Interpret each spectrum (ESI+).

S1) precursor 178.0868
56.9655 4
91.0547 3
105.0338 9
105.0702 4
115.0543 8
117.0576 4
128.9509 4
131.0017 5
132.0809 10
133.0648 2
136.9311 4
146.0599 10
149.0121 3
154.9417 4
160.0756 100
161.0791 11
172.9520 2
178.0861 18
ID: Likely 5-Hydroxytryptophol, OCCc1c[nH]c2ccc(O)cc12 (C10H11NO2, [M+H]+). Class: Indoles and derivatives. (p = 0.82). Retention 106 s.
Peak formulas, by exact mass: 105.0338 C7H5O+ loss of C3H7NO; 115.0543 C9H7+ loss of CH5NO2; 132.0809 C9H10N+ loss of CH2O2; 146.0599 C9H8NO+ loss of CH4O; 160.0756 C10H10NO+ loss of H2O; 178.0861 precursor
Ranked candidates for C10H11NO2 [M+H]+: 0.82 5-Hydroxytryptophol, OCCc1c[nH]c2ccc(O)cc12; 0.18 none of these

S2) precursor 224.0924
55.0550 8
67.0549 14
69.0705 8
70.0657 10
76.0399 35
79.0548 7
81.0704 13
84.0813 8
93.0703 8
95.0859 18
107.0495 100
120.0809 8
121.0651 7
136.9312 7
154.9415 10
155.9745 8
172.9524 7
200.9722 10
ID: Likely 2-[3-(4-hydroxyphenyl)propanoylamino]acetic acid, O=C(O)CNC(=O)CCc1ccc(O)cc1 (C11H13NO4, [M+H]+). (p = 0.77). Retention 107 s.
Peak formulas, by exact mass: 55.0550 C4H7+; 67.0549 C5H7+; 69.0705 C5H9+; 70.0657 C4H8N+; 76.0399 C2H6NO2+; 79.0548 C6H7+; 81.0704 C6H9+; 84.0813 C5H10N+; 93.0703 C7H9+; 95.0859 C7H11+; 107.0495 C7H7O+ hydroxybenzyl; 120.0809 C8H10N+; 121.0651 C8H9O+ (piece *CCc1ccc(O)cc1)
Ranked candidates for C11H13NO4 [M+H]+: 0.77 2-[3-(4-hydroxyphenyl)propanoylamino]acetic acid, O=C(O)CNC(=O)CCc1ccc(O)cc1; 0.23 none of these

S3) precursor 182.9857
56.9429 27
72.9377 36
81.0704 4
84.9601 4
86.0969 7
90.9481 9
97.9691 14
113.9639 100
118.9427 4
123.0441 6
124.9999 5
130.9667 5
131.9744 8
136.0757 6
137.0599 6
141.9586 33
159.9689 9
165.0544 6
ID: Likely inorganic or metal-containing ion. (p = 0.80). Retention 111 s.

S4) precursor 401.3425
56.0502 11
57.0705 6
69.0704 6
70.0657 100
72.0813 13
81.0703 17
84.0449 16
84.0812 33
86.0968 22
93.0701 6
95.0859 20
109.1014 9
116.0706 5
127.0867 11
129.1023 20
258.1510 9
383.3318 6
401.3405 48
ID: Fragments with one fitting formula: 116.0706 C5H10NO2+, 109.1014 C8H13+, 95.0859 C7H11+, 93.0701 C7H9+, 86.0968 C5H12N+, 84.0812 C5H10N+, 84.0449 C4H6NO+, 81.0703 C6H9+, 72.0813 C4H10N+, 70.0657 C4H8N+, 69.0704 C5H9+, 57.0705 C4H9+, 56.0502 C3H6N+. Retention 108 s.

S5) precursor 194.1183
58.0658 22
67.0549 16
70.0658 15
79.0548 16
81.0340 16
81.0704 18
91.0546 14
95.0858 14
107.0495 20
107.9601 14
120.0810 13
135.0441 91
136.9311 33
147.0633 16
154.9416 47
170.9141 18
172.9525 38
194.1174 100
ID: C11H16NO2+; most likely C11H15NO2 as [M+H]+. No structure assigned. (p = 0.83). Retention 108 s.
Peak formulas, by exact mass: 58.0658 C3H8N+; 67.0549 C5H7+; 70.0658 C4H8N+; 79.0548 C6H7+; 81.0340 C5H5O+; 81.0704 C6H9+; 91.0546 C7H7+; 95.0858 C7H11+ loss of C4H5NO2; 107.0495 C7H7O+ loss of C4H9NO; 120.0810 C8H10N+ loss of C3H6O2; 135.0441 C8H7O2+ loss of C3H9N; 194.1174 precursor

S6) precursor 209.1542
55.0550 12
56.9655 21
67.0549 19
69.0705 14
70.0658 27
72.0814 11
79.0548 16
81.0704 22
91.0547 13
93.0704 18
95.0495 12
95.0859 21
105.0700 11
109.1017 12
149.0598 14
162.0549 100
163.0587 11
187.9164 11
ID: Fragments with one fitting formula: 109.1017 C8H13+, 105.0700 C8H9+, 95.0859 C7H11+, 95.0495 C6H7O+, 93.0704 C7H9+, 91.0547 C7H7+, 81.0704 C6H9+, 79.0548 C6H7+, 72.0814 C4H10N+, 69.0705 C5H9+, 67.0549 C5H7+, 55.0550 C4H7+. Retention 109 s.

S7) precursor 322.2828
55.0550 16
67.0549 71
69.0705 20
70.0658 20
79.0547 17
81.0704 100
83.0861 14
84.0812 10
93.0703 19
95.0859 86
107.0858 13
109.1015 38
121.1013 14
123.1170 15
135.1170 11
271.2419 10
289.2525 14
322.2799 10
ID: Fragments with one fitting formula: 121.1013 C9H13+, 109.1015 C8H13+, 107.0858 C8H11+, 95.0859 C7H11+, 93.0703 C7H9+, 84.0812 C5H10N+, 83.0861 C6H11+, 81.0704 C6H9+, 79.0547 C6H7+, 70.0658 C4H8N+, 69.0705 C5H9+, 67.0549 C5H7+, 55.0550 C4H7+. Retention 108 s.

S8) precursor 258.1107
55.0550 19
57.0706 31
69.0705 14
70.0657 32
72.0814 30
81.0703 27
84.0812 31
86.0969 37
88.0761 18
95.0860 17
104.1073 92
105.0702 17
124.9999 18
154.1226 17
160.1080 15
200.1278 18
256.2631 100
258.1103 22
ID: The ion is C8H21NO6P+. (p = 0.92). Retention 110 s.
Peak formulas, by exact mass: 55.0550 C4H7+; 57.0706 C4H9+; 69.0705 C5H9+; 70.0657 C4H8N+; 72.0814 C4H10N+; 81.0703 C6H9+; 84.0812 C5H10N+; 86.0969 C5H12N+; 88.0761 C4H10NO+; 95.0860 C7H11+; 104.1073 C5H14NO+; 105.0702 C8H9+; 124.9999 C2H6O4P+; 258.1103 precursor

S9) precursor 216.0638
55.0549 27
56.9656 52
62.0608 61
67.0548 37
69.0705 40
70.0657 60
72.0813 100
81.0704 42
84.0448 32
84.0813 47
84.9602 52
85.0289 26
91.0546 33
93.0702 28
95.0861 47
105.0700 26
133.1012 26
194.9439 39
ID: Ion formula probably C5H15NO6P+. The call may need more than this one scan. (p = 0.57). Retention 107 s.
Peak formulas, by exact mass: 55.0549 C4H7+; 62.0608 C2H8NO+; 67.0548 C5H7+; 69.0705 C5H9+; 70.0657 C4H8N+; 72.0813 C4H10N+; 84.0448 C4H6NO+; 84.0813 C5H10N+; 85.0289 C4H5O2+
Ranked candidates for C5H14NO6P [M+H]+: 0.49 glycerol-3-phosphoethanolamine, NCCOP(=O)(O)OCC(O)CO; 0.51 none of these

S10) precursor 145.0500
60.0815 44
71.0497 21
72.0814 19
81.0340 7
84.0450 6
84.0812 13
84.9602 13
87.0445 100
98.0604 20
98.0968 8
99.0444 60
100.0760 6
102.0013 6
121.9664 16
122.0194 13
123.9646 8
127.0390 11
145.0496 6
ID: Losses from the precursor: H2O to 127.0390, CH2O2 to 99.0444, C2H2O3 to 71.0497. Fragments with one fitting formula: 99.0444 C5H7O2+, 87.0445 C4H7O2+, 84.0450 C4H6NO+, 81.0340 C5H5O+, 71.0497 C4H7O+. Retention 109 s.

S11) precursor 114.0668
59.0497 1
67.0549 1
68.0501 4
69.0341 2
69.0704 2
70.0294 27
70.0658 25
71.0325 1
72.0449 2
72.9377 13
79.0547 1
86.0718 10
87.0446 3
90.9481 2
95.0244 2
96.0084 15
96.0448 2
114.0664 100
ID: Likely Creatinine, CN1CC(=O)NC1=N or a close isomer (C4H7N3O, [M+H]+). Retention 108 s.

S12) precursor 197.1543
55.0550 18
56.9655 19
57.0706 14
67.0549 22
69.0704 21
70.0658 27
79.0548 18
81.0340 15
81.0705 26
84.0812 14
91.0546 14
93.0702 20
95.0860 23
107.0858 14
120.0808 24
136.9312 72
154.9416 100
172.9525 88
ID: Fragments with one fitting formula: 107.0858 C8H11+, 95.0860 C7H11+, 93.0702 C7H9+, 81.0705 C6H9+, 81.0340 C5H5O+, 79.0548 C6H7+, 69.0704 C5H9+, 67.0549 C5H7+, 57.0706 C4H9+, 55.0550 C4H7+. Retention 110 s.

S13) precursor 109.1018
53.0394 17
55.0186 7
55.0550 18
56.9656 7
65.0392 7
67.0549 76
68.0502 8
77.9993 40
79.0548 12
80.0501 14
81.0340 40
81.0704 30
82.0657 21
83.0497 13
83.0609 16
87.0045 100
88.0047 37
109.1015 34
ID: The ion is C8H13+. May be an in-source fragment. Much of the strong signal is not assigned to this ion. Retention 106 s.

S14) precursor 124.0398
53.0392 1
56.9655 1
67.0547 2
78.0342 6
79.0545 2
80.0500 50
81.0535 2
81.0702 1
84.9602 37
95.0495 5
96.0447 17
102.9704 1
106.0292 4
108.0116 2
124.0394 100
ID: Likely nicotinic acid, O=C(O)c1cccnc1 or a close isomer (C6H5NO2, [M+H]+). Class: Pyridines and derivatives. (p = 0.72). Retention 110 s.
Peak formulas, by exact mass: 78.0342 C5H4N+ loss of CH2O2; 80.0500 C5H6N+ loss of CO2; 96.0447 C5H6NO+ loss of CO; 106.0292 C6H4NO+ loss of H2O; 124.0394 precursor
Ranked candidates for C6H5NO2 [M+H]+: 0.46 nicotinic acid, O=C(O)c1cccnc1; 0.54 none of these

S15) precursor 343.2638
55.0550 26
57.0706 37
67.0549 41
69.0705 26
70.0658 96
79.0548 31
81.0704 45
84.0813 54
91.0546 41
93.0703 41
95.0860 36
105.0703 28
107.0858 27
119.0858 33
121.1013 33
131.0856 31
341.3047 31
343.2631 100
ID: Fragments with one fitting formula: 131.0856 C10H11+, 121.1013 C9H13+, 119.0858 C9H11+, 107.0858 C8H11+, 105.0703 C8H9+, 95.0860 C7H11+, 93.0703 C7H9+, 91.0546 C7H7+, 84.0813 C5H10N+, 81.0704 C6H9+, 79.0548 C6H7+, 70.0658 C4H8N+, 69.0705 C5H9+, 67.0549 C5H7+, 57.0706 C4H9+, 55.0550 C4H7+. Retention 106 s.

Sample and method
Organism: Mus musculus
Mass spectrometer: Q Exactive Plus
Material: large intestine tissue
Treatment: carnitine
Time: 10 days of treatment
Health: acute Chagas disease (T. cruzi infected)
Intestine segment position: C
Title: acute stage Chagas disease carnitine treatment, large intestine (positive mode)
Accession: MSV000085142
